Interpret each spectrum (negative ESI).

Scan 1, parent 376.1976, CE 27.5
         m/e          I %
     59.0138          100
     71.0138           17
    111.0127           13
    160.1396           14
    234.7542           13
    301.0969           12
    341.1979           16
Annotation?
Tentative composition C17H30NO8-. Estimated probability 0.88.
Ranked candidates for C17H31NO8 [M-H]-: CC(C)C(=O)CCCCC(=O)NCCOC1OC(CO)C(O)C(O)C1O, p=0.10 | something else, p=0.90
Fragment ions: 59.0138: C2H3O2- | 71.0138: C3H3O2-

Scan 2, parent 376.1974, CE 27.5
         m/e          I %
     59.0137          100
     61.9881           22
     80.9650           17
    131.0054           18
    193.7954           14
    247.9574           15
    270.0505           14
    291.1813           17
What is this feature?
Tentative composition C17H30NO8-. Estimated probability 0.85.
Fragment ions: 59.0137: C2H3O2- | 291.1813: C14H27O6- (C3H3NO2 lost)

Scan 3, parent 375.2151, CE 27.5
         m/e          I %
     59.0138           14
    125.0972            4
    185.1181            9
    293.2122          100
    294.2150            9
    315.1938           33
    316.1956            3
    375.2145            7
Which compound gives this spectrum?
Mass differences fit C2H4O2 to 315.1938. Small ions: 59.0138 C2H3O2-.

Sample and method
Study organism: Rostellularia procumbens
Instrument: Q Exactive
Project: Reference metabolome of Rostellularia procumbens, several tissues, redundant spectra removed
